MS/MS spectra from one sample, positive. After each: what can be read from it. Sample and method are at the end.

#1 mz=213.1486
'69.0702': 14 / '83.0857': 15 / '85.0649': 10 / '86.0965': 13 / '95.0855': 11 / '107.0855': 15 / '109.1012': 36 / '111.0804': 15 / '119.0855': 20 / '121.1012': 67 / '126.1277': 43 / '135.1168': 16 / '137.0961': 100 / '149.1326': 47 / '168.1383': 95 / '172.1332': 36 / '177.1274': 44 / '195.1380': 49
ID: Neutral losses: H2O to 195.1380, 2 H2O to 177.1274, CH2O2 + H2O to 149.1326. Fragments with one fitting formula: 149.1326 C11H17+, 137.0961 C9H13O+, 135.1168 C10H15+, 121.1012 C9H13+, 109.1012 C8H13+, 107.0855 C8H11+, 95.0855 C7H11+, 85.0649 C5H9O+, 83.0857 C6H11+, 69.0702 C5H9+. Elutes at 3.8 min.

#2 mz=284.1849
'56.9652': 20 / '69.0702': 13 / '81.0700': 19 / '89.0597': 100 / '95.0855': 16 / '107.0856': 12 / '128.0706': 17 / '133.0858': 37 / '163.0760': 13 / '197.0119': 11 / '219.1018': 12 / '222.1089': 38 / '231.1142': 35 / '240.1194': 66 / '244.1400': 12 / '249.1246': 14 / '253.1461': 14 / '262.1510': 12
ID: Tentative composition C15H26NO4+. Elutes at 4.3 min.

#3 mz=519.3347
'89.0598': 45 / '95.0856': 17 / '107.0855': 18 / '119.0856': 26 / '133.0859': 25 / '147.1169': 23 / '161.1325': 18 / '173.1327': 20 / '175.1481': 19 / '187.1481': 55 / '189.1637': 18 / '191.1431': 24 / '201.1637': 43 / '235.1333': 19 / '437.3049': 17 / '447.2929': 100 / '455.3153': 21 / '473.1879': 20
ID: Fragments with one fitting formula: 173.1327 C13H17+, 161.1325 C12H17+, 147.1169 C11H15+, 119.0856 C9H11+, 107.0855 C8H11+, 95.0856 C7H11+, 89.0598 C4H9O2+. Often a marker: 89.0598 (polyethylene glycol unit); isomers are possible. Elutes at 4.6 min.

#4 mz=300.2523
'69.0694': 5 [C5H9+] / '81.0691': 6 [C6H9+] / '86.0956': 6 [C5H12N+] / '89.0597': 20 / '93.0699': 5 [C7H9+] / '95.0854': 5 [C7H11+] / '109.1012': 5 [C8H13+] / '121.1012': 6 [C9H13+] / '133.0859': 10 / '168.1748': 4 [C11H22N+] / '236.2371': 5 [C16H30N+ (CH2O2 + H2O lost)] / '254.2477': 100 [C16H32NO+ (CH2O2 lost)] / '255.2512': 7 / '283.1732': 6 / '300.2533': 27 [C17H34NO3+ (precursor)]
ID: Ion C17H34NO3+, likely [M+H]+ of C17H33NO3; structure open. Confidence 0.90. Elutes at 4.8 min.
Chance of each structure for C17H33NO3 [M+H]+: CCCCCCCCCC(=O)CNC(C(=O)O)C(C)CC (in silico): 0.11; other: 0.89

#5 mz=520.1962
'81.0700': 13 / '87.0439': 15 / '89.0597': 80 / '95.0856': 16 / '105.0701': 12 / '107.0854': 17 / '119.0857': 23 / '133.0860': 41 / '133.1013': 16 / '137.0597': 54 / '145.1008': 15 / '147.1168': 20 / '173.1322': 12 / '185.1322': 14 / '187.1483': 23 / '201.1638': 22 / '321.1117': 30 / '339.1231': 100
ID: Tentative formulas, best first: C29H30NO8+, score 0.58. Under C29H30NO8+: peaks explained: 339.1231 C20H19O5+, 321.1117 C20H17O4+, 201.1638 C15H21+, 187.1483 C14H19+, 185.1322 C14H17+, 173.1322 C13H17+, 147.1168 C11H15+, 145.1008 C11H13+, 137.0597 C8H9O2+, 119.0857 C9H11+, 107.0854 C8H11+, 105.0701 C8H9+, 95.0856 C7H11+, 87.0439 C4H7O2+, 81.0700 C6H9+. Elutes at 4.5 min.

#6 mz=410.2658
'67.0546': 2 [C5H7+] / '69.0702': 2 [C5H9+] / '81.0701': 4 [C6H9+] / '83.0855': 1 [C6H11+] / '89.0597': 2 / '93.0700': 2 [C7H9+] / '95.0855': 4 [C7H11+] / '107.0859': 3 [C8H11+] / '109.1013': 3 [C8H13+] / '119.0855': 2 [C9H11+] / '121.1009': 3 [C9H13+] / '133.1012': 1 / '225.1852': 7 [C14H25O2+] / '241.1796': 2 [C14H25O3+] / '242.1830': 4 / '289.1767': 2 [C16H26NaO3+] / '349.1996': 3 / '410.2662': 100 [C24H37NNaO3+ (precursor)]
ID: Tentative composition C24H37NNaO3+. Another ion of the same compound would help confirm this. Confidence 0.86. Elutes at 4.9 min.

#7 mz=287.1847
'57.0339': 16 [C3H5O+] / '67.0545': 39 [C5H7+] / '79.0543': 14 [C6H7+] / '81.0700': 64 [C6H9+] / '93.0699': 42 [C7H9+] / '95.0855': 31 [C7H11+] / '97.0647': 13 [C6H9O+] / '103.0390': 15 [C4H7O3+] / '107.0855': 21 [C8H11+] / '121.1011': 21 [C9H13+] / '133.1011': 20 / '135.1168': 29 [C10H15+] / '149.1325': 48 [C11H17+] / '159.1169': 52 [C12H15+] / '177.1274': 34 [C12H17O+] / '195.1378': 40 [C12H19O2+ (C3H8O3 lost)] / '240.2321': 100 / '241.2355': 32
ID: Composition C15H27O5+; not identified further. Confidence 0.97. Elutes at 4.3 min.

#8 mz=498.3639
'57.0340': 12 [C3H5O+] / '59.0496': 100 [C3H7O+] / '69.0702': 4 [C5H9+] / '81.0700': 6 [C6H9+] / '89.0598': 11 [C4H9O2+] / '95.0855': 5 [C7H11+] / '97.0648': 13 [C6H9O+] / '115.0754': 64 [C6H11O2+] / '117.0910': 33 [C6H13O2+] / '133.0861': 6 / '175.1330': 11 [C9H19O3+] / '447.3477': 5
ID: Ion C24H52NO9+, likely [M+NH4]+ of C24H48O9; structure open. Confidence 0.81. Elutes at 4.7 min.

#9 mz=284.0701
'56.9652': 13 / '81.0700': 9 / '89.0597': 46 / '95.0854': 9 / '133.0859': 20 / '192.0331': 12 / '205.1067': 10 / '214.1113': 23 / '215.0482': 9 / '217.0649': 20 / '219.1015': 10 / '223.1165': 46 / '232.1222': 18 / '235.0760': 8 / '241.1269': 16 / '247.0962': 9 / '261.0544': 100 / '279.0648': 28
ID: Fragments with one fitting formula: 95.0854 C7H11+, 89.0597 C4H9O2+, 81.0700 C6H9+. Often a marker: 89.0597 (polyethylene glycol unit); isomers are possible. Elutes at 4.0 min.

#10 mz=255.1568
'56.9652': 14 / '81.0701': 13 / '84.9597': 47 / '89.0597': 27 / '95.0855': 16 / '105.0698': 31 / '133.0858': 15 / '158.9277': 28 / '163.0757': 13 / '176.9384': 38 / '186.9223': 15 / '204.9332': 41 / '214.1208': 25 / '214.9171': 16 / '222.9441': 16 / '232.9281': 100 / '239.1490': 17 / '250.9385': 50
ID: Fragments with one fitting formula: 89.0597 C4H9O2+. Often a marker: 89.0597 (polyethylene glycol unit); isomers are possible. Elutes at 4.3 min.

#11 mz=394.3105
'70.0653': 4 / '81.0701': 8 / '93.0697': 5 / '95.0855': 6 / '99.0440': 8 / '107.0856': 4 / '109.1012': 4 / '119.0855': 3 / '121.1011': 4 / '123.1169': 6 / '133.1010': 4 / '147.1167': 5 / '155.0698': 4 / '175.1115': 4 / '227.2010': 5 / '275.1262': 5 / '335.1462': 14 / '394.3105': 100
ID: Fragments with one fitting formula: 147.1167 C11H15+, 123.1169 C9H15+, 121.1011 C9H13+, 119.0855 C9H11+, 109.1012 C8H13+, 107.0856 C8H11+, 95.0855 C7H11+, 93.0697 C7H9+, 81.0701 C6H9+, 70.0653 C4H8N+. Often a marker: 70.0653 (proline immonium); isomers are possible. Elutes at 4.7 min.

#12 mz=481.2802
'59.0496': 18 [C3H7O+] / '71.0494': 40 [C4H7O+] / '81.0700': 18 [C6H9+] / '87.0440': 20 [C4H7O2+] / '89.0597': 49 [C4H9O2+] / '95.0856': 16 [C7H11+] / '99.0440': 100 [C5H7O2+] / '107.0855': 16 [C8H11+] / '133.0859': 26 / '133.1010': 18 / '139.0753': 24 [C8H11O2+] / '159.1167': 17 [C12H15+] / '171.1170': 14 [C13H15+] / '227.1434': 14 [C16H19O+] / '367.1892': 14 [C23H27O4+] / '409.2370': 21 [C26H33O4+ (H8O4 lost)] / '427.2479': 33 [C26H35O5+ (3 H2O lost)] / '463.2688': 41 [C26H39O7+ (H2O lost)]
ID: Ion C26H41O8+, likely [M+H]+ of C26H40O8; structure open. Confidence 0.78. Elutes at 4.1 min.

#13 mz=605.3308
'87.0440': 8 [C4H7O2+] / '89.0597': 28 [C4H9O2+] / '133.0858': 18 / '169.1225': 5 [C10H17O2+] / '177.1117': 5 [C8H17O4+] / '301.1036': 15 [C15H18NaO5+] / '301.1546': 6 / '317.1493': 7 / '327.2138': 100 [C16H32NaO5+] / '328.2173': 6 / '605.3300': 30 [C31H50NaO10+ (precursor)]
ID: Tentative composition C31H50NaO10+. Another ion of the same compound would help confirm this. Confidence 0.61. Elutes at 4.4 min.

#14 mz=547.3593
'70.0653': 4 / '73.0285': 9 [C3H5O2+] / '81.0701': 8 [C6H9+] / '87.0441': 19 [C4H7O2+] / '89.0597': 56 / '93.0698': 4 [C7H9+] / '102.0673': 4 / '107.0853': 4 [C8H11+] / '121.1009': 4 [C9H13+] / '133.0859': 30 / '133.1008': 6 / '177.1119': 9 / '215.1278': 5 [C11H19O4+] / '298.1661': 5 / '447.3448': 4 / '463.3002': 4 / '529.3502': 5 [C30H50NaO6+ (H2O lost)] / '547.3634': 100 [C30H52NaO7+ (precursor)]
ID: Tentative composition C30H52NaO7+. This spectrum alone may not be enough to confirm it. Confidence 0.63. Elutes at 4.4 min.

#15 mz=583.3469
'67.0545': 12 [C5H7+] / '81.0700': 28 [C6H9+] / '89.0597': 33 [C4H9O2+] / '95.0855': 28 [C7H11+] / '109.1011': 26 [C8H13+] / '121.1011': 14 [C9H13+] / '133.0859': 20 / '135.1167': 16 [C10H15+] / '139.0753': 19 [C8H11O2+] / '148.0755': 35 / '194.0808': 20 / '201.1636': 39 [C15H21+] / '219.1743': 35 [C15H23O+] / '229.1585': 12 [C16H21O+] / '237.1847': 100 [C15H25O2+] / '247.1689': 45 [C16H23O2+] / '265.1796': 47 [C16H25O3+] / '283.1899': 42 [C16H27O4+]
ID: Tentative composition C31H51O10+. Confidence 0.63. Elutes at 4.3 min.

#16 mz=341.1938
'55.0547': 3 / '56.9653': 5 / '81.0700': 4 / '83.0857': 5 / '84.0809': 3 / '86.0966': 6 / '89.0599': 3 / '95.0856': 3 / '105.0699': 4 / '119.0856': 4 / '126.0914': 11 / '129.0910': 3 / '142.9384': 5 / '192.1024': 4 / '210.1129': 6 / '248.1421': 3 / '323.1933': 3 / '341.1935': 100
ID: Fragments with one fitting formula: 129.0910 C7H13O2+, 126.0914 C7H12NO+, 119.0856 C9H11+, 105.0699 C8H9+, 95.0856 C7H11+, 89.0599 C4H9O2+, 86.0966 C5H12N+, 84.0809 C5H10N+, 83.0857 C6H11+, 81.0700 C6H9+, 55.0547 C4H7+. Often a marker: 89.0599 (polyethylene glycol unit), 86.0966 (leucine or isoleucine immonium), 84.0809 (lysine or pipecolate immonium); isomers are possible. Elutes at 3.7 min.

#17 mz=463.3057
'81.0700': 19 [C6H9+] / '89.0597': 46 / '93.0700': 18 [C7H9+] / '95.0854': 28 [C7H11+] / '107.0855': 18 [C8H11+] / '109.1011': 18 [C8H13+] / '119.0855': 33 [C9H11+] / '121.1010': 18 [C9H13+] / '133.0857': 21 / '137.0458': 100 / '183.1379': 17 [C11H19O2+] / '237.0753': 22 [C12H13O5+] / '251.0952': 29 / '343.2126': 19 [C18H31O6+] / '403.2351': 17 / '409.2744': 22 [C27H37O3+ (3 H2O lost)] / '427.2876': 34 / '445.2981': 25
ID: Tentative composition C27H43O6+. Confidence 0.78. Elutes at 4.5 min.

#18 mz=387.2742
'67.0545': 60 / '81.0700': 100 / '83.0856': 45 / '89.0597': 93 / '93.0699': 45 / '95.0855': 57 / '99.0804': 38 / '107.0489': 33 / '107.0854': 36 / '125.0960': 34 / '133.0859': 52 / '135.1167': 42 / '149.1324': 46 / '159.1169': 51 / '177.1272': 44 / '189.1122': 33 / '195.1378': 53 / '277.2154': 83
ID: Fragments with one fitting formula: 159.1169 C12H15+, 149.1324 C11H17+, 135.1167 C10H15+, 107.0854 C8H11+, 95.0855 C7H11+, 93.0699 C7H9+, 89.0597 C4H9O2+, 83.0856 C6H11+, 81.0700 C6H9+, 67.0545 C5H7+. Often a marker: 89.0597 (polyethylene glycol unit); isomers are possible. Elutes at 4.3 min.

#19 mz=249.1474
'184.9692': 13 / '207.1380': 100 [C13H19O2+ (C2H2O lost)] / '208.1410': 6 / '249.1471': 22 [C15H21O3+ (precursor)]
ID: Tentative composition C15H21O3+. Confidence 0.88. Elutes at 4.6 min.

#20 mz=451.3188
'81.0699': 54 [C6H9+] / '93.0698': 34 [C7H9+] / '95.0855': 46 [C7H11+] / '107.0855': 58 [C8H11+] / '109.1012': 39 [C8H13+] / '119.0855': 48 [C9H11+] / '121.1011': 33 [C9H13+] / '125.0965': 33 [C8H13O+] / '133.1013': 40 / '145.1010': 51 [C11H13+] / '146.0962': 70 / '147.1167': 38 [C11H15+] / '159.1169': 53 [C12H15+] / '173.1325': 44 [C13H17+] / '187.1479': 100 [C14H19+] / '201.1636': 71 [C15H21+] / '259.1813': 34 / '325.1683': 37
ID: Tentative composition C30H43O3+. Another ion of the same compound would help confirm this. Confidence 0.83. Elutes at 4.6 min.

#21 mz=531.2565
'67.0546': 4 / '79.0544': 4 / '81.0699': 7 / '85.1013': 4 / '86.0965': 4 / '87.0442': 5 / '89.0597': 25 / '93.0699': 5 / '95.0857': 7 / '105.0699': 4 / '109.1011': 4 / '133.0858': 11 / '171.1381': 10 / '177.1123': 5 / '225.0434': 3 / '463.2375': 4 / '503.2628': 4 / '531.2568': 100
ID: Neutral losses: CO to 503.2628. Fragments with one fitting formula: 171.1381 C10H19O2+, 109.1011 C8H13+, 105.0699 C8H9+, 95.0857 C7H11+, 93.0699 C7H9+, 89.0597 C4H9O2+, 87.0442 C4H7O2+, 86.0965 C5H12N+, 85.1013 C6H13+, 81.0699 C6H9+, 79.0544 C6H7+, 67.0546 C5H7+. Often a marker: 89.0597 (polyethylene glycol unit); isomers are possible. Elutes at 5.0 min.

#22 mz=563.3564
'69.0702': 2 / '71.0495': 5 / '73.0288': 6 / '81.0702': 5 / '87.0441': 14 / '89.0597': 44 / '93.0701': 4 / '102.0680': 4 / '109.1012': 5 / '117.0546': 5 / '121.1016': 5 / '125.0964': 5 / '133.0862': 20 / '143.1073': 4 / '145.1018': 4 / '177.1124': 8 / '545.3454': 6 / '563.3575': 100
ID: Neutral losses: H2O to 545.3454. Tentative formulas, best first: C32H51O8+, score 0.89. Under C32H51O8+: fragment formulas: 545.3454 C32H49O7+, 145.1018 C11H13+, 143.1073 C8H15O2+, 125.0964 C8H13O+, 121.1016 C9H13+, 117.0546 C5H9O3+, 109.1012 C8H13+, 93.0701 C7H9+, 87.0441 C4H7O2+, 81.0702 C6H9+, 73.0288 C3H5O2+, 71.0495 C4H7O+, 69.0702 C5H9+. Elutes at 4.2 min.

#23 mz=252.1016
'107.0491': 100 [C7H7O+] / '118.0650': 16 [C8H8N+] / '146.0600': 79 [C9H8NO+] / '252.1017': 11 [C16H14NO2+ (precursor)]
ID: Ion C16H14NO2+, likely [M+H]+ of C16H13NO2; structure open. Confidence 0.79. Elutes at 4.3 min.
Chance of each structure for C16H13NO2 [M+H]+: 1-[(4-hydroxyphenyl)methyl]indole-3-carbaldehyde, O=Cc1cn(Cc2ccc(O)cc2)c2ccccc12: 0.19; other: 0.81

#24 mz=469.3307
'81.0699': 21 [C6H9+] / '89.0598': 22 / '95.0856': 26 [C7H11+] / '107.0855': 20 [C8H11+] / '109.1012': 21 [C8H13+] / '119.0856': 28 [C9H11+] / '121.1010': 29 [C9H13+] / '145.1010': 27 [C11H13+] / '147.1168': 20 [C11H15+] / '159.1167': 21 [C12H15+] / '173.1325': 20 [C13H17+] / '177.1640': 28 [C13H21+] / '187.1483': 27 [C14H19+] / '199.1481': 30 [C15H19+] / '201.1634': 29 [C15H21+] / '205.1587': 62 [C14H21O+] / '429.2612': 100 / '447.1974': 22
ID: Composition C30H45O4+; not identified further. Confidence 1.00. Elutes at 4.6 min.

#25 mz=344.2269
'67.0545': 10 [C5H7+] / '69.0702': 8 [C5H9+] / '81.0700': 15 [C6H9+] / '83.0856': 7 [C6H11+] / '86.0966': 10 / '89.0597': 100 [C4H9O2+] / '95.0854': 10 [C7H11+] / '105.0701': 7 [C8H9+] / '107.0491': 18 [C7H7O+] / '107.0851': 7 [C8H11+] / '109.1011': 10 [C8H13+] / '133.0859': 63 / '147.1171': 8 [C11H15+] / '177.1119': 14 [C8H17O4+] / '185.0269': 8 / '309.1510': 18 / '327.1623': 16 / '327.2015': 25 [C14H31O8+ (NH3 lost)]
ID: [M+NH4]+ of C14H30O8; best candidate, uncertain: heptaethylene glycol, OCCOCCOCCOCCOCCOCCOCCO. Confidence 0.58. Elutes at 4.4 min.
Chance of each structure for C14H30O8 [M+NH4]+: heptaethylene glycol, OCCOCCOCCOCCOCCOCCOCCO: 0.58; other: 0.42

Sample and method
Organism: Homo sapiens
Acquired on: Q Exactive
Study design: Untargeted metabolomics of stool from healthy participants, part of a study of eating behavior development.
Material: stool
Method: C18 RP-UHPLC, Q Exactive, positive mode
Extract: ethanol-water (9:1)
Clinical group: healthy
Data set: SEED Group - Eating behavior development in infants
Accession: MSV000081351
